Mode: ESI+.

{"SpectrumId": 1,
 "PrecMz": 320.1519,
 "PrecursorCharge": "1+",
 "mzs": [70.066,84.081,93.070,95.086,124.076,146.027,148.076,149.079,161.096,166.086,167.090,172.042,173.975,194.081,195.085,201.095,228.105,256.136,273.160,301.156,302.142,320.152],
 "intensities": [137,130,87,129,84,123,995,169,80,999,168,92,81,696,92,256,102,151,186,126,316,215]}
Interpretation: Tentative composition C14H26NO5S+. Eluted at 216 s.
Assigned peaks: 320.152: precursor; 302.142: C14H24NO4S+ loss of H2O; 256.136: C13H22NO2S+ loss of CH2O2 + H2O; 228.105: C11H18NO2S+ loss of C3H8O3; 201.095: C10H17O2S+; 172.042: C7H10NO2S+; 166.086: C9H12NO2+; 161.096: C11H13O+; 148.076: C9H10NO+; 146.027: C5H8NO2S+; 124.076: C7H10NO+; 95.086: C7H11+; 93.070: C7H9+; 84.081: C5H10N+; 70.066: C4H8N+

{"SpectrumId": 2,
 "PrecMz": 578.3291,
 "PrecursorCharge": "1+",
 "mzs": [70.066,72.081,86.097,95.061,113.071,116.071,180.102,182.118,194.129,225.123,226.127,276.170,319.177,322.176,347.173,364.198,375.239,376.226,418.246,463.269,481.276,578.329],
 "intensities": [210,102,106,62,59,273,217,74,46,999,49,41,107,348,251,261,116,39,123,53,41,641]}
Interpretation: Fragments with one fitting formula: 116.071 C5H10NO2+, 113.071 C5H9N2O+, 95.061 C5H7N2+, 86.097 C5H12N+, 72.081 C4H10N+, 70.066 C4H8N+. Eluted at 218 s.

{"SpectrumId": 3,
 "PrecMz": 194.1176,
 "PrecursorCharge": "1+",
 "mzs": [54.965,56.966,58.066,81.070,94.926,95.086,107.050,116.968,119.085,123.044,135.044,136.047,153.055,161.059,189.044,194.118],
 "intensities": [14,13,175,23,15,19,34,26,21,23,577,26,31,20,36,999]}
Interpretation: [M]+ of C11H16NO2; best candidate, uncertain: (4-carboxyphenyl)methyl-trimethylazanium, C[N+](C)(C)Cc1ccc(C(=O)O)cc1. Eluted at 220 s.
Candidates for C11H16NO2 [M]+, with the chance of each: 0.56 (4-carboxyphenyl)methyl-trimethylazanium, C[N+](C)(C)Cc1ccc(C(=O)O)cc1; 0.06 (3-carboxyphenyl)methyl-trimethylazanium, C[N+](C)(C)Cc1cccc(C(=O)O)c1; 0.38 not listed
Assigned peaks: 194.118: precursor; 135.044: C8H7O2+ loss of C3H9N; 107.050: C7H7O+ loss of C4H9NO; 81.070: C6H9+; 58.066: C3H8N+

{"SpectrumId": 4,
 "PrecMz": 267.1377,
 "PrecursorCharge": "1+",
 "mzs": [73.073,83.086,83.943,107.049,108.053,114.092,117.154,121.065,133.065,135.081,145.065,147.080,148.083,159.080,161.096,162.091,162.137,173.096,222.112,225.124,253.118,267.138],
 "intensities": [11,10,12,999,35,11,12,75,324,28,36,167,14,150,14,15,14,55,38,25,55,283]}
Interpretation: Ion C18H19O2+, likely [M+H]+ of C18H18O2; structure open. Eluted at 221 s.
Candidates for C18H18O2 [M+H]+, with the chance of each: 0.08 4b,5,6,10b,11,12-hexahydrochrysene-2,8-diol, Oc1ccc2c(c1)CCC1c3ccc(O)cc3CCC21; 0.05 Oc1ccc2c(c1)CCC1(C2)Cc2ccc(O)cc2C1; 0.04 Oc1ccc2c(c1)CC1(CC2)Cc2ccc(O)cc2C1; 0.83 not listed
Assigned peaks: 267.138: precursor; 173.096: C12H13O+ loss of C6H6O; 159.080: C11H11O+; 147.080: C10H11O+; 133.065: C9H9O+; 121.065: C8H9O+; 107.049: C7H7O+

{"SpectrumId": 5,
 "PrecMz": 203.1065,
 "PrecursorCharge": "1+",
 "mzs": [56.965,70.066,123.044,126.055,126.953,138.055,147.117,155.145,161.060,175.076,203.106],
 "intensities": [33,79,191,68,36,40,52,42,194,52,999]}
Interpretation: Losses from the precursor: C2H4 to 175.076, C3H6 to 161.060. Fragments with one fitting formula: 147.117 C11H15+, 123.044 C7H7O2+, 70.066 C4H8N+. Eluted at 221 s.

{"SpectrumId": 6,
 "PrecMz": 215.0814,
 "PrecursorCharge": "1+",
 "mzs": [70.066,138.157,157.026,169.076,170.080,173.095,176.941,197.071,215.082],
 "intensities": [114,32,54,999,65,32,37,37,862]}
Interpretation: Ion C12H11N2O2+, likely [M+H]+ of C12H10N2O2; structure open. Eluted at 223 s.
Candidates for C12H10N2O2 [M+H]+, with the chance of each: 0.48 4,9-dihydro-3H-pyrido[3,4-b]indole-3-carboxylic acid, O=C(O)C1Cc2c([nH]c3ccccc23)C=N1; 0.52 not listed
Assigned peaks: 215.082: precursor; 169.076: C11H9N2+ loss of CH2O2

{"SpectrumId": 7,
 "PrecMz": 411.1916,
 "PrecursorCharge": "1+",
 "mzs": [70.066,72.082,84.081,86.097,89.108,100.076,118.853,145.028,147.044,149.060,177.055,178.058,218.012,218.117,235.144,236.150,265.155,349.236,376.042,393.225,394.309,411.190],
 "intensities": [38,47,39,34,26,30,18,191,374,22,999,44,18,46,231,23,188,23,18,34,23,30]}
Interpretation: Likely COc1cc(C=CC(=O)NCCCCNC(=O)C=Cc2ccc(O)cc2)ccc1O (C23H26N2O5, [M+H]+). Class: Cinnamic acids and derivatives. Eluted at 224 s.
Candidates for C23H26N2O5 [M+H]+, with the chance of each: 0.72 COc1cc(C=CC(=O)NCCCCNC(=O)C=Cc2ccc(O)cc2)ccc1O; 0.04 Coumaroyl feruloylputrescine, COc1cc(C=CC(=O)N(CCCCN)C(=O)C=Cc2ccc(O)cc2)ccc1O; 0.24 not listed
Assigned peaks: 411.190: precursor; 265.155: C14H21N2O3+; 235.144: C13H19N2O2+ from *NCCCCNC(=O)C=Cc1ccc(O)cc1; 218.117: C13H16NO2+ from *CCCCNC(=O)C=Cc1ccc(O)cc1; 177.055: C10H9O3+ feruloyl acylium; 147.044: C9H7O2+ coumaroyl acylium; 145.028: C9H5O2+; 72.082: C4H10N+

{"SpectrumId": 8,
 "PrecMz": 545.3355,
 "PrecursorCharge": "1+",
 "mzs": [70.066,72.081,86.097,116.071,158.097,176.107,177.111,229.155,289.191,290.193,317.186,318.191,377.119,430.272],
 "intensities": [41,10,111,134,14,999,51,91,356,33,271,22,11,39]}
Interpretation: Ion C29H45N4O6+, likely [M+H]+ of C29H44N4O6; structure open. Eluted at 224 s.
Assigned peaks: 317.186: C18H25N2O3+; 289.191: C17H25N2O2+; 229.155: C11H21N2O3+; 176.107: C11H14NO+; 116.071: C5H10NO2+; 86.097: C5H12N+; 70.066: C4H8N+

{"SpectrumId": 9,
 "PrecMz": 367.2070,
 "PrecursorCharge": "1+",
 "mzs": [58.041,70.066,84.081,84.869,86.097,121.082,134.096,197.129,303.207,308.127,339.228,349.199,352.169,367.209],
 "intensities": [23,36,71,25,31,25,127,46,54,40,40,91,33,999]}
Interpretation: Tentative formulas, best first: C15H31N2O8+, score 0.66. The first would be C15H30N2O8 as [M+H]+. If C15H31N2O8+: fragment formulas: 349.199 C15H29N2O7+, 197.129 C10H17N2O2+, 134.096 C9H12N+, 86.097 C5H12N+, 84.081 C5H10N+, 70.066 C4H8N+. Losses from the precursor: H2O to 349.199. Eluted at 226 s.

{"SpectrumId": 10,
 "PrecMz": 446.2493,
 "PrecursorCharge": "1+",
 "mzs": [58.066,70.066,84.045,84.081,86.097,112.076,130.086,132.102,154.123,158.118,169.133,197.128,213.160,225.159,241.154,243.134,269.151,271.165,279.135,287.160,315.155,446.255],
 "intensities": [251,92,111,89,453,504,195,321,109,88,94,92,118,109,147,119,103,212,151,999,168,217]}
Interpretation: Ion C20H36N3O8+, likely [M+H]+ of C20H35N3O8; structure open. Eluted at 226 s.
Assigned peaks: 446.255: precursor; 315.155: C14H23N2O6+; 287.160: C13H23N2O5+; 271.165: C13H23N2O4+; 269.151: C13H21N2O4+; 243.134: C11H19N2O4+; 213.160: C11H21N2O2+; 197.128: C10H17N2O2+; 169.133: C9H17N2O+; 158.118: C8H16NO2+; 154.123: C9H16NO+; 132.102: C6H14NO2+; 130.086: C6H12NO2+; 112.076: C6H10NO+; 86.097: C5H12N+; 84.081: C5H10N+; 84.045: C4H6NO+; 70.066: C4H8N+; 58.066: C3H8N+

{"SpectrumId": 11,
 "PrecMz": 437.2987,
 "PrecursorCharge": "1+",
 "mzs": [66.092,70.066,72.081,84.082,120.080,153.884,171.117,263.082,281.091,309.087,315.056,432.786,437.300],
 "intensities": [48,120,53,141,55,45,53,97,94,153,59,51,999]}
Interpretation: Tentative composition C22H42N2NaO5+. This ion alone may not settle the call. Eluted at 226 s.

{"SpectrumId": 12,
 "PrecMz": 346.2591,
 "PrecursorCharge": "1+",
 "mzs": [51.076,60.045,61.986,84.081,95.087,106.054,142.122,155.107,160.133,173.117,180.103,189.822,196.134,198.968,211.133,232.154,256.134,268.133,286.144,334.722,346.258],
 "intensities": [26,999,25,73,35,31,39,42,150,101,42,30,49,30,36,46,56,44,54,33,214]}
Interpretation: Tentative formulas, best first: C18H36NO5+, score 0.63. If C18H36NO5+: fragment formulas: 180.103 C10H14NO2+, 173.117 C9H17O3+, 160.133 C8H18NO2+, 155.107 C9H15O2+, 84.081 C5H10N+, 60.045 C2H6NO+. Eluted at 227 s.

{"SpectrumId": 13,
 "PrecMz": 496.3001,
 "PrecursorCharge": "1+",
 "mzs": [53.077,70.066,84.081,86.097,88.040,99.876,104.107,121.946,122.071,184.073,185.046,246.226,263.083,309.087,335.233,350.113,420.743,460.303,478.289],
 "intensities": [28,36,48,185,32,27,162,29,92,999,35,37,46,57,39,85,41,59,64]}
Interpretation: Likely the lipid PC 15:0 (C23H46NO8P, [M+H]+). Eluted at 227 s.
Assigned peaks: 263.083: C14H16O3P+; 184.073: C5H15NO4P+; 104.107: C5H14NO+; 86.097: C5H12N+; 84.081: C5H10N+

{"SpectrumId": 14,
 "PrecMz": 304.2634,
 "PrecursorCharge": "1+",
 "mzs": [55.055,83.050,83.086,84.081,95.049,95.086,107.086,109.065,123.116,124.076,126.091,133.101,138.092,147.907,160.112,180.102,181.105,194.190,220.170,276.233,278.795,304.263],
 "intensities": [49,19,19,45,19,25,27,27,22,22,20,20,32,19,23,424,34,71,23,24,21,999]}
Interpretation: Tentative composition C20H34NO+. A better scan would help confirm this. Eluted at 229 s.

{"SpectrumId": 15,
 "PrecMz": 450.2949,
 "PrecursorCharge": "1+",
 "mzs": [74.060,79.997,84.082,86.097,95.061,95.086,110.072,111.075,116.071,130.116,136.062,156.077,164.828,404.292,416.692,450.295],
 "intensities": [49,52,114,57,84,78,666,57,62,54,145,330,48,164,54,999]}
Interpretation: Ion C24H40N3O5+, likely [M+H]+ of C24H39N3O5; structure open. A better scan would help confirm this. Eluted at 232 s.
Assigned peaks: 450.295: precursor; 404.292: C23H38N3O3+ loss of CH2O2; 156.077: C6H10N3O2+; 136.062: C4H10NO4+; 116.071: C5H10NO2+; 110.072: C5H8N3+; 95.086: C7H11+; 95.061: C5H7N2+; 86.097: C5H12N+; 84.082: C5H10N+; 74.060: C3H8NO+

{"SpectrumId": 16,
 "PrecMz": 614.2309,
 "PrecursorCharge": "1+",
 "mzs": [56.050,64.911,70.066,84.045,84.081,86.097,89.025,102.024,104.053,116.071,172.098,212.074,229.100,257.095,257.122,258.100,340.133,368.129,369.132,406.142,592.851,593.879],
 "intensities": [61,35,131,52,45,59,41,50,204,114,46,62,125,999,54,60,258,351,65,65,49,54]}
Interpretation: Tentative formulas, best first: C34H36N3O6S+, score 0.09. Fragments with one fitting formula: 116.071 C5H10NO2+, 86.097 C5H12N+, 84.045 C4H6NO+, 70.066 C4H8N+, 56.050 C3H6N+. Eluted at 234 s.

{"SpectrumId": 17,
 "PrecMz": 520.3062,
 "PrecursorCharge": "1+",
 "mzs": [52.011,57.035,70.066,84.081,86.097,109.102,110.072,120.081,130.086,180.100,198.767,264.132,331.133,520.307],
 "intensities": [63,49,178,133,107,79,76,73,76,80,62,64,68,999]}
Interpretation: Tentative composition C27H47NNaO5S+. A better scan would help confirm this. Eluted at 234 s.
Assigned peaks: 520.307: precursor; 180.100: C8H15NNaO2+; 130.086: C6H12NO2+; 120.081: C8H10N+; 109.102: C8H13+; 86.097: C5H12N+; 84.081: C5H10N+; 70.066: C4H8N+; 57.035: C3H5O+

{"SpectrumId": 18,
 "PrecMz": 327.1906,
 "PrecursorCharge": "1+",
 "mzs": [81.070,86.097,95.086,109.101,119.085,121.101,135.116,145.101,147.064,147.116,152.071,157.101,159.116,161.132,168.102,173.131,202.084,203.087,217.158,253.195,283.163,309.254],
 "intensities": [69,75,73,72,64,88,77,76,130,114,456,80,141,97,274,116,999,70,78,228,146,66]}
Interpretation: Tentative formulas, best first: C16H27N2O5+, score 0.20. Fragments with one fitting formula: 157.101 C12H13+, 152.071 C8H10NO2+, 145.101 C11H13+, 135.116 C10H15+, 121.101 C9H13+, 119.085 C9H11+, 109.101 C8H13+, 95.086 C7H11+, 86.097 C5H12N+, 81.070 C6H9+. Eluted at 235 s.

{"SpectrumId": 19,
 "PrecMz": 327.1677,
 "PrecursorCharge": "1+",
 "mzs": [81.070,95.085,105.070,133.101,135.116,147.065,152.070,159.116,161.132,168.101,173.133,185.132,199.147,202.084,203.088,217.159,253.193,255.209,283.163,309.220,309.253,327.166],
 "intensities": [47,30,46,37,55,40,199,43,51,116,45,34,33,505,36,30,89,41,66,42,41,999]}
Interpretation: Fragments with one fitting formula: 173.133 C13H17+, 161.132 C12H17+, 133.101 C10H13+, 105.070 C8H9+, 95.085 C7H11+, 81.070 C6H9+. Eluted at 235 s.

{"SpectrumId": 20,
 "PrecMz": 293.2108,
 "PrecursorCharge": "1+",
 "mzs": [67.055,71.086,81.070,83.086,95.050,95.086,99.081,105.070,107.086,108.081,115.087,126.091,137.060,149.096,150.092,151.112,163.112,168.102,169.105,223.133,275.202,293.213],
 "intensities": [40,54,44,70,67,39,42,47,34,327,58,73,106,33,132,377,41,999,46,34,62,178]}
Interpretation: The ion is C18H29O3+. Much of the strong signal is not assigned to this ion. Eluted at 237 s.

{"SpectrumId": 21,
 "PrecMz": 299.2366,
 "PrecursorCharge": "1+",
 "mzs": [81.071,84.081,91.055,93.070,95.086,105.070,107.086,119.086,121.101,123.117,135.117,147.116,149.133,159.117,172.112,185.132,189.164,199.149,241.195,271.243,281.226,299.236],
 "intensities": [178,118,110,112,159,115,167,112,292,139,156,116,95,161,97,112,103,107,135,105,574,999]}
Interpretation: Losses from the precursor: H2O to 281.226, CO to 271.243. Fragments with one fitting formula: 159.117 C12H15+, 149.133 C11H17+, 135.117 C10H15+, 123.117 C9H15+, 121.101 C9H13+, 119.086 C9H11+, 107.086 C8H11+, 105.070 C8H9+, 95.086 C7H11+, 93.070 C7H9+, 91.055 C7H7+, 84.081 C5H10N+, 81.071 C6H9+. Eluted at 238 s.

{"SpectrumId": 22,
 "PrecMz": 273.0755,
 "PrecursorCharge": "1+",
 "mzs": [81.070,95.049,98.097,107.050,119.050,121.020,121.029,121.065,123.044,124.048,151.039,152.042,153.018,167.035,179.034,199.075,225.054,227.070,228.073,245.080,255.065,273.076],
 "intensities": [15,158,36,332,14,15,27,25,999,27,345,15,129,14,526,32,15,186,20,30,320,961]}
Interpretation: [M+H]+ of C15H12O5; best candidate, uncertain: BIDD:ER0071, O=C1c2c(O)cc(O)cc2OCC1c1ccc(O)cc1. Eluted at 239 s.
Candidates for C15H12O5 [M+H]+, with the chance of each: 0.53 BIDD:ER0071, O=C1c2c(O)cc(O)cc2OCC1c1ccc(O)cc1; 0.18 6-Hydroxydihydrodaidzein, O=C1c2cc(O)c(O)cc2OCC1c1ccc(O)cc1; 0.05 8-Hydroxydihydrodaidzein, O=C1c2ccc(O)c(O)c2OCC1c1ccc(O)cc1; 0.04 7,8-dihydroxy-3-(4-hydroxyphenyl)-3,4-dihydrochromen-2-one, O=C1Oc2c(ccc(O)c2O)CC1c1ccc(O)cc1; 0.20 not listed
Assigned peaks: 273.076: precursor; 255.065: C15H11O4+ loss of H2O; 227.070: C14H11O3+ loss of CH2O2; 179.034: C9H7O4+ loss of C6H6O; 153.018: C7H5O4+; 151.039: C8H7O3+; 123.044: C7H7O2+; 107.050: C7H7O+; 95.049: C6H7O+

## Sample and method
Sample origin: Rattus norvegicus
Mass spectrometer: Q Exactive
Study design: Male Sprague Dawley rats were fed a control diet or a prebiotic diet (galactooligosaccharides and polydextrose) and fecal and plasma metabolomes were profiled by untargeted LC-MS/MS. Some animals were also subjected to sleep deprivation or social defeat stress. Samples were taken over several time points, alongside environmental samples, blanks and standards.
Latitude and longitude as deposited: 42.06 N, 87.67 W
Time: time point 1
Method: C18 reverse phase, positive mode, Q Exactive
Strain: Sprague Dawley
Material: feces
Extract: methanol-water methanol-water (1:1)
Treatment: prebiotic diet (GOS and polydextrose)
Dataset: ONR Primary - Stool and Plasma
